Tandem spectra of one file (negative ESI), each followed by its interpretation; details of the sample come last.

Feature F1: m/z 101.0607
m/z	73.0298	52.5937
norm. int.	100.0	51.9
assignment	C3H5O2-	-
Interpretation: Ion C5H9O2-, likely [M-H]- of C5H10O2; structure open. A better scan would help confirm this. (p = 0.89). RT = 4.6 min CE 40.
Ranked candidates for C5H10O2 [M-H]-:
- Ethyl propionate, CCOC(=O)CC 19%
- pent-1-ene-3,3-diol, C=CC(O)(O)CC 10%
- 2-methylbutanoate, CCC(C)C(=O)O 5%
- Methyl butyrate, CCCC(=O)OC 4%
- other 62%

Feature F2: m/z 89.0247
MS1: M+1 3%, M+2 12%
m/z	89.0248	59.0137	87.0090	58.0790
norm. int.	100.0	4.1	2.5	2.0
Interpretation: Best ion formula, uncertain: C3H5O3-. RT = 4.7 min CE 40.

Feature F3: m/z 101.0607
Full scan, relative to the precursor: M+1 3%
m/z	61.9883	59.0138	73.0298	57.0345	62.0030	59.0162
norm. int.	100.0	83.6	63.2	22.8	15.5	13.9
assignment	-	C2H3O2-	C3H5O2-	C3H5O-	-	-
Interpretation: Composition C5H9O2-; not identified further. (p = 1.00). RT = 4.7 min CE 40.

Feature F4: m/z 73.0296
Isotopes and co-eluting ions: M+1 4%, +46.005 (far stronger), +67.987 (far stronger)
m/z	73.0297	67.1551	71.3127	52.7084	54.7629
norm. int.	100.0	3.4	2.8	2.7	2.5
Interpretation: Composition C3H5O2-; not identified further. A better scan would help confirm this. RT = 4.8 min CE 40.

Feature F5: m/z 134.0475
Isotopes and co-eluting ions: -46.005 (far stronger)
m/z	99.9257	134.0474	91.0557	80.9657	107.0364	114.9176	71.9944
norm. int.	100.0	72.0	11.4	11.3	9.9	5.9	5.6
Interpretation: Best ion formula, uncertain: C5H4N5-. Some main peaks are unassigned, so the spectrum may be mixed. RT = 4.8 min CE 40.

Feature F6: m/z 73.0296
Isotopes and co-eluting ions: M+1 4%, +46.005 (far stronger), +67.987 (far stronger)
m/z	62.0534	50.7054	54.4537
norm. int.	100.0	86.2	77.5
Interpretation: Composition C3H5O2-; not identified further. A better scan would help confirm this. Some main peaks are unassigned, so the spectrum may be mixed. RT = 4.9 min CE 40.

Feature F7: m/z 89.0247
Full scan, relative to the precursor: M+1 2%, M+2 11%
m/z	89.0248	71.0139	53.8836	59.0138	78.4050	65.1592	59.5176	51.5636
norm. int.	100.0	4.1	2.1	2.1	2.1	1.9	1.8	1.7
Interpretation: [M-H]- of C3H6O3; a weak lead is Glyceraldehyde, O=CC(O)CO or something close to it. RT = 4.9 min CE 40.

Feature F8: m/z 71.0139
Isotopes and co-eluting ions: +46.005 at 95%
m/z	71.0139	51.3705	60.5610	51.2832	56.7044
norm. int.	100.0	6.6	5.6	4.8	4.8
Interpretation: Composition C3H3O2-; not identified further. This ion alone may not settle the call. RT = 4.9 min CE 40.

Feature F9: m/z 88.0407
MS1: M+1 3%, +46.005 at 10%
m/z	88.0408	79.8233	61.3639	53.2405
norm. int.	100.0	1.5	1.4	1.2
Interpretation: Best ion formula, uncertain: C3H6NO2-. Possibly formed in the source. RT = 5.0 min CE 40.

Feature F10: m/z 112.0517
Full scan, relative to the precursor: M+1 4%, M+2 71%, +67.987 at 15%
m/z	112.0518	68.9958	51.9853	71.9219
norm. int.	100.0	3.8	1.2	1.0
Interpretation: Composition C4H6N3O-; not identified further. RT = 5.0 min CE 40.

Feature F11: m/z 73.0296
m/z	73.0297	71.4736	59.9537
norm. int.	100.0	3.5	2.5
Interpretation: Best ion formula, uncertain: C3H5O2-. A better scan would help confirm this. The spectrum may be mixed. RT = 5.0 min CE 40.

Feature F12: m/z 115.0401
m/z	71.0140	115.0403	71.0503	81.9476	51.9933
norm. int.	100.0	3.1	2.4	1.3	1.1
assignment	C3H3O2-	C5H7O3- (precursor)	-	-	-
Interpretation: [M-H]- of C5H8O3; a weak lead is 2-Oxopentanoic acid, CCCC(=O)C(=O)O or something close to it. (p = 0.52) The spectrum may be mixed. RT = 5.1 min CE 40.
Ranked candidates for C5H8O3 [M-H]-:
- 2-Oxopentanoic acid, CCCC(=O)C(=O)O 41%
- 4-hydroxy-3-methylbut-2-enoic acid, CC(=CC(=O)O)CO 8%
- O=C1CC(O)CC1O (in silico) 3%
- other 48%

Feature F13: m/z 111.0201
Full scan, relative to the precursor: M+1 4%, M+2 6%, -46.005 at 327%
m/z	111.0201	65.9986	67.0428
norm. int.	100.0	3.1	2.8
assignment	C4H3N2O2- (precursor)	C3NO-	-
Interpretation: Best ion formula, uncertain: C4H3N2O2-. A better scan would help confirm this. (p = 0.86). RT = 5.1 min CE 40.

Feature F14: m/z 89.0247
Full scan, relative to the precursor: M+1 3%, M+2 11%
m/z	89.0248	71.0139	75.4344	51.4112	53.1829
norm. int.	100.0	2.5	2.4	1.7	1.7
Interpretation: Composition C3H5O3-; not identified further. A better scan would help confirm this. RT = 5.1 min CE 40.

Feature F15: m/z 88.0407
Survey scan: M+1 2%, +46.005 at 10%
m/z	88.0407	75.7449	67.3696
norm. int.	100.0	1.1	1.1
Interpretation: Composition C3H6NO2-; not identified further. A better scan would help confirm this. RT = 5.2 min CE 40.

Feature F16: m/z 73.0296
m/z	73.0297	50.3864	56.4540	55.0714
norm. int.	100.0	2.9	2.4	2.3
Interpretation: Best ion formula, uncertain: C3H5O2-. A better scan would help confirm this. The spectrum may be mixed. RT = 5.2 min CE 40.

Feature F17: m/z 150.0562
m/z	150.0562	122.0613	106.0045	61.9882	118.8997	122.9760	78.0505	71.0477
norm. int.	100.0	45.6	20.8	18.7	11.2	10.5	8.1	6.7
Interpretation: Composition C8H8NO2-; not identified further. The spectrum may be mixed. RT = 5.3 min CE 40.

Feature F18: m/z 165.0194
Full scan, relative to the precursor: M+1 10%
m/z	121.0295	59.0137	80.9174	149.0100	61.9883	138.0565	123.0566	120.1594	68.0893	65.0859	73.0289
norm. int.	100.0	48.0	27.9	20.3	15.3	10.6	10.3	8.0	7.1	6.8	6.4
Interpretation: Composition C8H5O4-; not identified further. RT = 5.3 min CE 40.

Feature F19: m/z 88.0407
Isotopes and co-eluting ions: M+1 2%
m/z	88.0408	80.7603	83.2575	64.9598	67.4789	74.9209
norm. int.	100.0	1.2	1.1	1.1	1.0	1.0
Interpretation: Best ion formula, uncertain: C3H6NO2-. A better scan would help confirm this. RT = 5.4 min CE 40.

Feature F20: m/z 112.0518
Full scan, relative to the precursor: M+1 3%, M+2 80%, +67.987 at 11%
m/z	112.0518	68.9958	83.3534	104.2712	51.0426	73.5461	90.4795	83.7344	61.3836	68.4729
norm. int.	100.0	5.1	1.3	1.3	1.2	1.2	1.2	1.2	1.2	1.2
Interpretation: Best ion formula, uncertain: C4H6N3O-. A better scan would help confirm this. RT = 5.4 min CE 40.

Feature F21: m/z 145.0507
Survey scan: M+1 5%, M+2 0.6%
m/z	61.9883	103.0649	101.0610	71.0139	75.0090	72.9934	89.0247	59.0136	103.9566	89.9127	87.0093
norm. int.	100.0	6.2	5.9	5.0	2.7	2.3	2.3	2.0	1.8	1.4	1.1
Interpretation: Composition C6H9O4-; not identified further. Some main peaks are unassigned, so the spectrum may be mixed. RT = 5.5 min CE 40.

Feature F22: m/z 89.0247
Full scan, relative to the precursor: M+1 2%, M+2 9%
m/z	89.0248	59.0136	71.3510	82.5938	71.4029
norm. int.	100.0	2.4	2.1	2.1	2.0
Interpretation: Composition C3H5O3-; not identified further. A better scan would help confirm this. RT = 5.5 min CE 40.

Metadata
Species: Mus musculus
MS platform: Thermo Q Exactive Plus Orbitrap
Study design: Bone marrow-derived macrophages from wild-type and ApoE-knockout mice were profiled by HILIC LC-MS metabolomics to test how ApoE affects mitochondrial and central carbon metabolism. Wild-type cells were also stimulated with IL-4.
Treatment: untreated
Material: bone marrow-derived macrophages
Genotype: ApoE knockout
Run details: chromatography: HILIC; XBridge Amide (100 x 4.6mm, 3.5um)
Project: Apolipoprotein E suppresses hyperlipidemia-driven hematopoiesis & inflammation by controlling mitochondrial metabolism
